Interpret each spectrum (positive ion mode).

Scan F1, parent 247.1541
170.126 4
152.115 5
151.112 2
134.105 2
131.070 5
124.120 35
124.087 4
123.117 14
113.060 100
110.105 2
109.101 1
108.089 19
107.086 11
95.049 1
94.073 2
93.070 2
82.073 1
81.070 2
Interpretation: Ion C12H23O5+, likely [M+H]+ of C12H22O5; structure open. Confidence 0.83. It comes off at 6.1 min.
Annotated peaks: 107.086: C8H11+; 113.060: C6H9O2+; 123.117: C9H15+; 131.070: C6H11O3+

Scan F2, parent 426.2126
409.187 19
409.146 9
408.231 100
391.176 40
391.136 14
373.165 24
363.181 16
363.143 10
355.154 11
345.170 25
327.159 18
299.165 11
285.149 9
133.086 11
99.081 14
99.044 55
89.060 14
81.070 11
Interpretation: Ion C21H32NO8+, likely [M+NH4]+ of C21H28O8; structure open. Confidence 0.96. It comes off at 6.2 min.
Annotated peaks: 81.070: C6H9+; 89.060: C4H9O2+; 99.044: C5H7O2+; 99.081: C6H11O+; 133.086: C6H13O3+; 285.149: C18H21O3+; 299.165: C19H23O3+; 327.159: C20H23O4+ (loss of CH9NO4); 345.170: C20H25O5+ (loss of CH7NO3); 355.154: C21H23O5+ (loss of H9NO3); 363.143: C19H23O7+ (loss of C2H9NO); 363.181: C20H27O6+ (loss of CH5NO2); 373.165: C21H25O6+ (loss of 2 H2O + NH3); 391.176: C21H27O7+ (loss of H2O + NH3); 409.187: C21H29O8+ (loss of NH3)

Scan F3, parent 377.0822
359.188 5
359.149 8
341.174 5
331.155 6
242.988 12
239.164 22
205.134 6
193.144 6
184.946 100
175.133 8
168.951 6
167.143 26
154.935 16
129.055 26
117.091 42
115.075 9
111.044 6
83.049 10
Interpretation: Fragments with one fitting formula: 167.143 C11H19O+, 129.055 C6H9O3+, 117.091 C6H13O2+, 115.075 C6H11O2+, 111.044 C6H7O2+, 83.049 C5H7O+. It comes off at 6.3 min.

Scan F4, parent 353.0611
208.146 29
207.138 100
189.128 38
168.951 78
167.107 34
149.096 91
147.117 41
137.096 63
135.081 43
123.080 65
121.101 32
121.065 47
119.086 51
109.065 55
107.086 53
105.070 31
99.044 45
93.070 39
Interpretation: Fragments with one fitting formula: 149.096 C10H13O+, 147.117 C11H15+, 137.096 C9H13O+, 135.081 C9H11O+, 123.080 C8H11O+, 121.101 C9H13+, 121.065 C8H9O+, 119.086 C9H11+, 109.065 C7H9O+, 107.086 C8H11+, 105.070 C8H9+, 99.044 C5H7O2+, 93.070 C7H9+. It comes off at 6.4 min.

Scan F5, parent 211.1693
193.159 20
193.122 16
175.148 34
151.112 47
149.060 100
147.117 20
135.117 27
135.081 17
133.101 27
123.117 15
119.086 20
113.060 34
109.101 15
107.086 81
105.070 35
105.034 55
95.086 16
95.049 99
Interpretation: Ion C13H23O2+, likely [M+H]+ of C13H22O2; structure open. Confidence 0.92. It comes off at 6.4 min.
Annotated peaks: 95.049: C6H7O+; 95.086: C7H11+; 105.070: C8H9+; 107.086: C8H11+; 109.101: C8H13+; 113.060: C6H9O2+ (loss of C7H14); 123.117: C9H15+ (loss of C4H8O2); 133.101: C10H13+ (loss of C3H10O2); 135.117: C10H15+ (loss of C3H8O2); 147.117: C11H15+ (loss of C2H8O2); 151.112: C10H15O+ (loss of C3H8O); 175.148: C13H19+ (loss of 2 H2O); 193.159: C13H21O+ (loss of H2O)

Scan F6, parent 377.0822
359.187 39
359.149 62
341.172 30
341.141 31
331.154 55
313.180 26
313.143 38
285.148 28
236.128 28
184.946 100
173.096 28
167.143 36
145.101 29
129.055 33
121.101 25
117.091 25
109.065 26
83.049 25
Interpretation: Fragments with one fitting formula: 167.143 C11H19O+, 145.101 C11H13+, 129.055 C6H9O3+, 121.101 C9H13+, 117.091 C6H13O2+, 109.065 C7H9O+, 83.049 C5H7O+. It comes off at 6.4 min.

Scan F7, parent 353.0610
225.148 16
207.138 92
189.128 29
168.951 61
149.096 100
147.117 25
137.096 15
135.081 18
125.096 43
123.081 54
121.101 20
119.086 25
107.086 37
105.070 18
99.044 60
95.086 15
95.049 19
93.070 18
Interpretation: Fragments with one fitting formula: 149.096 C10H13O+, 147.117 C11H15+, 137.096 C9H13O+, 135.081 C9H11O+, 125.096 C8H13O+, 123.081 C8H11O+, 121.101 C9H13+, 119.086 C9H11+, 107.086 C8H11+, 105.070 C8H9+, 99.044 C5H7O2+, 95.086 C7H11+, 95.049 C6H7O+, 93.070 C7H9+. It comes off at 6.5 min.

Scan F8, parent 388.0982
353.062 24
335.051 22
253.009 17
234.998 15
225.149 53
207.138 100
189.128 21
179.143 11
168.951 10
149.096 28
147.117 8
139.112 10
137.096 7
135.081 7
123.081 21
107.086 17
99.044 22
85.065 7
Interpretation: Losses from the precursor: H2O + NH3 to 353.062. Fragments with one fitting formula: 149.096 C10H13O+, 147.117 C11H15+, 139.112 C9H15O+, 137.096 C9H13O+, 135.081 C9H11O+, 123.081 C8H11O+, 107.086 C8H11+, 99.044 C5H7O2+, 85.065 C5H9O+. It comes off at 6.5 min.

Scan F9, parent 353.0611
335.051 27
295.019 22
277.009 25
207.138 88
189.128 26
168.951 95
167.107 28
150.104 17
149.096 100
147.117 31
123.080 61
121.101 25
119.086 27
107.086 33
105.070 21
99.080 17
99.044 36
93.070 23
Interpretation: Losses from the precursor: H2O to 335.051. Fragments with one fitting formula: 149.096 C10H13O+, 147.117 C11H15+, 123.080 C8H11O+, 121.101 C9H13+, 119.086 C9H11+, 107.086 C8H11+, 105.070 C8H9+, 99.080 C6H11O+, 99.044 C5H7O2+, 93.070 C7H9+. It comes off at 6.6 min.

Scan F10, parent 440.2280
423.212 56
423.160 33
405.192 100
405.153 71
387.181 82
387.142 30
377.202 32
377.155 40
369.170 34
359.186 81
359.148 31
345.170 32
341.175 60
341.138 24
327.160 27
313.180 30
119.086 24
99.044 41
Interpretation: Ion C22H34NO8+, likely [M+NH4]+ of C22H30O8; structure open. Confidence 0.89. It comes off at 6.6 min.
Annotated peaks: 99.044: C5H7O2+; 119.086: C9H11+; 313.180: C20H25O3+; 327.160: C20H23O4+; 341.138: C20H21O5+ (loss of C2H13NO3); 341.175: C21H25O4+ (loss of CH9NO4); 345.170: C20H25O5+ (loss of C2H9NO3); 359.148: C20H23O6+ (loss of C2H11NO2); 359.186: C21H27O5+ (loss of CH7NO3); 369.170: C22H25O5+ (loss of H9NO3); 387.181: C22H27O6+ (loss of 2 H2O + NH3); 405.192: C22H29O7+ (loss of H2O + NH3)

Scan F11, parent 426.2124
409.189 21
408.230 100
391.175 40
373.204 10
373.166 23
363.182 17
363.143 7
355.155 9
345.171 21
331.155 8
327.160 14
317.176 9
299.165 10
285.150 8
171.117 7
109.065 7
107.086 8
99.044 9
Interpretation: Ion C21H32NO8+, likely [M+NH4]+ of C21H28O8; structure open. It comes off at 6.6 min.

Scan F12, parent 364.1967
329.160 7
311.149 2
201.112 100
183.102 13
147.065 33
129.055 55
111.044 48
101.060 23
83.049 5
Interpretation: Tentatively 6-[4-(5-carboxypentanoyloxy)butoxy]-6-oxohexanoic acid, O=C(O)CCCCC(=O)OCCCCOC(=O)CCCCC(=O)O or a related isomer (C16H26O8, [M+NH4]+). Likely class: Carboxylic acids and derivatives. Confidence 0.51. It comes off at 6.7 min.
Structure candidates for C16H26O8 [M+NH4]+, most likely first: 6-[4-(5-carboxypentanoyloxy)butoxy]-6-oxohexanoic acid, O=C(O)CCCCC(=O)OCCCCOC(=O)CCCCC(=O)O, p=0.41; 6-[3-(5-carboxypentanoyloxy)butoxy]-6-oxohexanoic acid, CC(CCOC(=O)CCCCC(=O)O)OC(=O)CCCCC(=O)O, p=0.15; not listed, p=0.44
Annotated peaks: 83.049: C5H7O+; 101.060: C5H9O2+; 111.044: C6H7O2+; 129.055: C6H9O3+; 147.065: C6H11O4+; 183.102: C10H15O3+; 201.112: C10H17O4+; 329.160: C16H25O7+ (loss of H2O + NH3)

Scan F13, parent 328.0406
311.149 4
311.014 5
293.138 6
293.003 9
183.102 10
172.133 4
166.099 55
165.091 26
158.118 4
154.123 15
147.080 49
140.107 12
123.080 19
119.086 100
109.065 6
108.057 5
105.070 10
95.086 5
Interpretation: Tentative formulas, best first: C14H15ClNO4S+, score 0.40. Fragments with one fitting formula: 123.080 C8H11O+, 119.086 C9H11+, 109.065 C7H9O+, 105.070 C8H9+, 95.086 C7H11+. It comes off at 6.8 min.

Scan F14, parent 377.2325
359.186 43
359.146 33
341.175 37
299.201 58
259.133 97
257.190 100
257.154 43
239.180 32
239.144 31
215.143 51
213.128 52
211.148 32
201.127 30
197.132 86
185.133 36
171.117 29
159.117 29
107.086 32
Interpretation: Ion C22H33O5+, likely [M+H]+ of C22H32O5; structure open. Confidence 0.86. It comes off at 6.8 min.
Annotated peaks: 107.086: C8H11+; 159.117: C12H15+; 171.117: C13H15+; 185.133: C14H17+; 197.132: C15H17+; 201.127: C14H17O+; 211.148: C16H19+; 213.128: C15H17O+; 215.143: C15H19O+; 239.180: C18H23+; 257.154: C17H21O2+; 257.190: C18H25O+; 259.133: C16H19O3+; 299.201: C20H27O2+ (loss of C2H6O3)

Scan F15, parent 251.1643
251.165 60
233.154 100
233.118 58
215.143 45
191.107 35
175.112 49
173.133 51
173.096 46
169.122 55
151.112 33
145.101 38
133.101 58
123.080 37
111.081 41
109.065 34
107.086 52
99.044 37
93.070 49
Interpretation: Ion C15H23O3+, likely [M+H]+ of C15H22O3; structure open. Confidence 0.83. It comes off at 6.8 min.
Annotated peaks: 93.070: C7H9+; 99.044: C5H7O2+; 107.086: C8H11+; 109.065: C7H9O+; 111.081: C7H11O+; 123.080: C8H11O+; 133.101: C10H13+; 145.101: C11H13+; 151.112: C10H15O+; 169.122: C10H17O2+ (loss of C5H6O); 173.096: C12H13O+ (loss of C3H10O2); 173.133: C13H17+ (loss of C2H6O3); 175.112: C12H15O+ (loss of C3H8O2); 191.107: C12H15O2+ (loss of C3H8O); 215.143: C15H19O+ (loss of 2 H2O); 233.154: C15H21O2+ (loss of H2O); 251.165: precursor

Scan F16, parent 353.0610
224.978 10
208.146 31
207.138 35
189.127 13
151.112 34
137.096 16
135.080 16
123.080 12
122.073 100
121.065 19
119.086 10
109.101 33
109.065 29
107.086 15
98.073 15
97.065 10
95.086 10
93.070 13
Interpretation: Fragments with one fitting formula: 151.112 C10H15O+, 137.096 C9H13O+, 135.080 C9H11O+, 123.080 C8H11O+, 121.065 C8H9O+, 119.086 C9H11+, 109.101 C8H13+, 109.065 C7H9O+, 107.086 C8H11+, 97.065 C6H9O+, 95.086 C7H11+, 93.070 C7H9+. It comes off at 6.9 min.

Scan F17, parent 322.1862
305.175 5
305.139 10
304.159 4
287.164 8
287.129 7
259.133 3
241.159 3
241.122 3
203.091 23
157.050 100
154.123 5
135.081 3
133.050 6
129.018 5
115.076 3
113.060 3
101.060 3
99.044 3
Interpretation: Ion C14H28NO7+, likely [M+NH4]+ of C14H24O7; structure open. Confidence 0.90. It comes off at 6.9 min.
Annotated peaks: 129.018: C5H5O4+; 133.050: C5H9O4+; 154.123: C9H16NO+; 157.050: C7H9O4+; 203.091: C9H15O5+

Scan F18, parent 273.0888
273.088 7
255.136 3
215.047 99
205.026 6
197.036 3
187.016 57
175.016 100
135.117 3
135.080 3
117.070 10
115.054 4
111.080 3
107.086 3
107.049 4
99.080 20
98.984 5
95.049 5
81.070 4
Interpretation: Ion formula probably C12H18O5P+. Confidence 0.78. It comes off at 6.9 min.
Annotated peaks: 81.070: C6H9+; 95.049: C6H7O+; 98.984: H4O4P+; 99.080: C6H11O+; 115.054: C9H7+; 117.070: C9H9+; 175.016: C6H8O4P+ (loss of C6H10O); 187.016: C7H8O4P+ (loss of C5H10O); 205.026: C7H10O5P+ (loss of C5H8); 215.047: C9H12O4P+ (loss of C3H6O); 273.088: precursor

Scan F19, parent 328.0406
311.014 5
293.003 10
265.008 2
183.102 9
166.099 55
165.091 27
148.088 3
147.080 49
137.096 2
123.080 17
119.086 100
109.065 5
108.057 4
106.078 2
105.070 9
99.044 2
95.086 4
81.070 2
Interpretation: Tentative formulas, best first: C14H15ClNO4S+, score 0.42. Fragments with one fitting formula: 123.080 C8H11O+, 119.086 C9H11+, 105.070 C8H9+. It comes off at 6.9 min.

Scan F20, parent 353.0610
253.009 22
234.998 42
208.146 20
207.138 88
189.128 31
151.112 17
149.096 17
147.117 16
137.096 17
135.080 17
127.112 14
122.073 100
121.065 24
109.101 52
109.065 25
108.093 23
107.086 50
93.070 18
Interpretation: Fragments with one fitting formula: 151.112 C10H15O+, 149.096 C10H13O+, 147.117 C11H15+, 137.096 C9H13O+, 135.080 C9H11O+, 127.112 C8H15O+, 121.065 C8H9O+, 109.101 C8H13+, 109.065 C7H9O+, 107.086 C8H11+, 93.070 C7H9+. It comes off at 7.0 min.

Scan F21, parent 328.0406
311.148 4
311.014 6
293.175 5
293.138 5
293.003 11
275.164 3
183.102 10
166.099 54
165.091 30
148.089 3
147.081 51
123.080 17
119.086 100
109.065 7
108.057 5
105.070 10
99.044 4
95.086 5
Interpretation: Tentative formulas, best first: C14H15ClNO4S+, score 0.38. Losses from the precursor: H2O + NH3 to 293.003. Fragments with one fitting formula: 123.080 C8H11O+, 119.086 C9H11+, 109.065 C7H9O+, 105.070 C8H9+, 95.086 C7H11+. It comes off at 7.0 min.

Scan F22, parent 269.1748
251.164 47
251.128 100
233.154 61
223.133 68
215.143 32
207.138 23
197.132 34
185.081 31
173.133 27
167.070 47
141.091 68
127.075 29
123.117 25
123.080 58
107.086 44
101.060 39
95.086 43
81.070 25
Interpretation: The ion is C15H25O4+. Confidence 0.99. It comes off at 7.1 min.
Annotated peaks: 81.070: C6H9+; 95.086: C7H11+; 101.060: C5H9O2+; 107.086: C8H11+; 123.080: C8H11O+; 123.117: C9H15+; 127.075: C7H11O2+; 141.091: C8H13O2+; 167.070: C9H11O3+; 173.133: C13H17+ (loss of C2H8O4); 185.081: C9H13O4+ (loss of C6H12); 197.132: C15H17+ (loss of H8O4); 207.138: C13H19O2+ (loss of C2H6O2); 215.143: C15H19O+ (loss of 3 H2O); 223.133: C13H19O3+ (loss of C2H6O); 233.154: C15H21O2+ (loss of 2 H2O); 251.164: C15H23O3+ (loss of H2O)

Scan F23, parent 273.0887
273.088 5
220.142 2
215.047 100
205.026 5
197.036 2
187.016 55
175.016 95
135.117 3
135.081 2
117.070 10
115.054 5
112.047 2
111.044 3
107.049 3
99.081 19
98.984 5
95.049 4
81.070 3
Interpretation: Ion formula probably C12H18O5P+. Confidence 0.78. It comes off at 7.1 min.
Annotated peaks: 95.049: C6H7O+; 98.984: H4O4P+; 99.081: C6H11O+; 115.054: C9H7+; 117.070: C9H9+; 175.016: C6H8O4P+ (loss of C6H10O); 187.016: C7H8O4P+ (loss of C5H10O); 205.026: C7H10O5P+ (loss of C5H8); 215.047: C9H12O4P+ (loss of C3H6O); 273.088: precursor

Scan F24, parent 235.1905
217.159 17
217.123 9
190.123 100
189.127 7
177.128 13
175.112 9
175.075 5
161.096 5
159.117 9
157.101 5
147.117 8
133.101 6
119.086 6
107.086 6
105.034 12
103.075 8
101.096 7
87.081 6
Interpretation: The ion is C12H27O4+. A better scan would help confirm this. Some main peaks are unassigned, so the spectrum may be mixed. It comes off at 7.2 min.

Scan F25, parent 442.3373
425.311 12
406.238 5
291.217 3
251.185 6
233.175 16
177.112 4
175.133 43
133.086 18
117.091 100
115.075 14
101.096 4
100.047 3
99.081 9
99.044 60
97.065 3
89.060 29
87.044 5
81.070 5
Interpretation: Tentatively PPG (7), CC(O)COC(C)COC(C)COC(C)COC(C)COC(C)COC(C)CO or a related isomer (C21H44O8, [M+NH4]+). Confidence 0.56. It comes off at 7.2 min.
Annotated peaks: 81.070: C6H9+; 87.044: C4H7O2+; 89.060: C4H9O2+; 99.044: C5H7O2+; 99.081: C6H11O+; 101.096: C6H13O+; 115.075: C6H11O2+; 117.091: C6H13O2+; 133.086: C6H13O3+; 175.133: C9H19O3+; 177.112: C8H17O4+; 233.175: C12H25O4+; 251.185: C12H27O5+; 425.311: C21H45O8+ (loss of NH3)

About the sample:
Source given for the study: environmental samples
Mass spectrometer: Q Exactive
Preparation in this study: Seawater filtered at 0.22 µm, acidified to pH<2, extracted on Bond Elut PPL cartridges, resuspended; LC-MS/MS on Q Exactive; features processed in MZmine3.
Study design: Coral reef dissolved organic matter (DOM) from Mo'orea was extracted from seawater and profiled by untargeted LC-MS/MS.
Material: seawater DOM (PPL extract)
Method: Q Exactive LC-MS/MS, PPL extract
Setting: coral reef, Mo'orea
Project: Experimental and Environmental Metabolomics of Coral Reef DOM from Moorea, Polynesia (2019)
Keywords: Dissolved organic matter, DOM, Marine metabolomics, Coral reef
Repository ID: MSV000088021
